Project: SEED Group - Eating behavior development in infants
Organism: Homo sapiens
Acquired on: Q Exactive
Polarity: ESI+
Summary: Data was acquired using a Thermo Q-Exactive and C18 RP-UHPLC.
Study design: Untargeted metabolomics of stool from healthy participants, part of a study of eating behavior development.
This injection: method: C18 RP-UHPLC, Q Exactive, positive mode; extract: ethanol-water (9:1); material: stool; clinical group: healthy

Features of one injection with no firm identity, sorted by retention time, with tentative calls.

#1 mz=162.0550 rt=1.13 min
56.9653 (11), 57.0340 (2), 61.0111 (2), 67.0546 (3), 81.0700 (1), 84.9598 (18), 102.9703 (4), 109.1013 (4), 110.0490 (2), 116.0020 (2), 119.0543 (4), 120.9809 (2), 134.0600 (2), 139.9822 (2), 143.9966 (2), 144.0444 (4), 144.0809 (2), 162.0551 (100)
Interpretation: Best ion formula, uncertain: C9H8NO2+.

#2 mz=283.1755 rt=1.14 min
57.0704 (10, C4H9+), 69.0702 (10, C5H9+), 71.0858 (9, C5H11+), 81.0700 (7, C6H9+), 83.0857 (9, C6H11+), 89.0598 (100, C4H9O2+), 95.0856 (7, C7H11+), 97.1013 (7, C7H13+), 99.0442 (7, C5H7O2+), 107.0855 (6, C8H11+), 121.1010 (6, C9H13+), 133.0860 (45), 135.1170 (7, C10H15+), 140.1433 (6), 177.1134 (8), 236.1280 (14), 237.1310 (7), 239.1490 (14, C10H23O6+ (C2H4O lost))
Interpretation: Best ion formula, uncertain: C12H27O7+. Likely class: Organooxygen compounds. Possibly formed in the source. (p = 0.84)

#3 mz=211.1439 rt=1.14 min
56.9652 (7), 69.0702 (10, C5H9+), 70.0655 (4, C4H8N+), 73.0650 (5, C4H9O+), 81.0337 (6, C5H5O+), 84.9598 (5), 86.0965 (5, C5H12N+), 96.0444 (100, C5H6NO+), 97.0477 (11), 111.0917 (8, C6H11N2+), 147.0915 (4, C9H11N2+ (C2H8O2 lost)), 154.0612 (4), 165.1021 (8, C9H13N2O+ (C2H6O lost)), 193.0974 (10), 201.0071 (5), 211.1443 (40, precursor)
Interpretation: Ion C11H19N2O2+, likely [M+NH4]+ of C11H15NO2; structure open. (p = 0.82)

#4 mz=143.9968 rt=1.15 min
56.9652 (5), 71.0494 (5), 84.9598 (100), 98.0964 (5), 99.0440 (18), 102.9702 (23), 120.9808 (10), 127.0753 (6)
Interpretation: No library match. Formula: undetermined.

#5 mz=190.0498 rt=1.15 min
56.9652 (7), 81.0336 (10, C5H5O+), 84.0444 (4), 84.9597 (6), 162.0550 (100, C9H8NO2+ (CO lost)), 190.0498 (72, precursor)
Interpretation: [M+H]+ of C10H7NO3; best candidate, uncertain: Kynurenic acid, O=C(O)c1cc(=O)c2ccccc2[nH]1. (p = 0.69).
Ranked candidates for C10H7NO3 [M+H]+: Kynurenic acid, O=C(O)c1cc(=O)c2ccccc2[nH]1, p=0.69; 8-hydroxy-2-quinolinecarboxylic acid, O=C(O)c1ccc2cccc(O)c2n1, p=0.04; not listed, p=0.27

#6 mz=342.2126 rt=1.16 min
87.0441 (25, C4H7O2+), 89.0597 (64, C4H9O2+), 103.0389 (100, C4H7O3+), 103.0751 (6, C5H11O2+), 131.0702 (23, C6H11O3+), 133.0859 (38), 147.0652 (15, C6H11O4+), 163.0965 (10, C7H15O4+), 165.1124 (5, C7H17O4+), 175.0965 (16, C8H15O4+), 177.1121 (21, C8H17O4+), 191.0914 (12), 239.0862 (6), 251.1487 (12, C11H23O6+ (C3H9NO2 lost)), 269.1592 (13, C11H25O7+ (C3H7NO lost)), 279.1434 (12, C12H23O7+ (C2H9NO lost)), 297.1537 (64, C12H25O8+ (C2H7N lost)), 342.2092 (9, precursor)
Interpretation: Tentatively CCOC(=O)COCCOCCOCCOCCOCCO or a related isomer (C14H28O8, [M+NH4]+). (p = 0.51).
Ranked candidates for C14H28O8 [M+NH4]+: CCOC(=O)COCCOCCOCCOCCOCCO, p=0.42; not listed, p=0.58

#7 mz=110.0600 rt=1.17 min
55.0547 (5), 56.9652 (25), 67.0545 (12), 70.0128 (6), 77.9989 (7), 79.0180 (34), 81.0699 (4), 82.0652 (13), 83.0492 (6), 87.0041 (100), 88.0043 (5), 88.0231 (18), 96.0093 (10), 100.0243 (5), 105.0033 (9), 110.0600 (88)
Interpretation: Best ion formula, uncertain: C6H8NO+. A better scan would help confirm this.

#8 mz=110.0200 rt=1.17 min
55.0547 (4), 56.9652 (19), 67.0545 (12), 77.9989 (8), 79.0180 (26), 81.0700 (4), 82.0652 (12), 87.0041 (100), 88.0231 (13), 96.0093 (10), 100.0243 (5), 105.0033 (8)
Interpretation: Likely magnesium adduct ion: MgC2H4N3O+. A better scan would help confirm this. (p = 0.89)
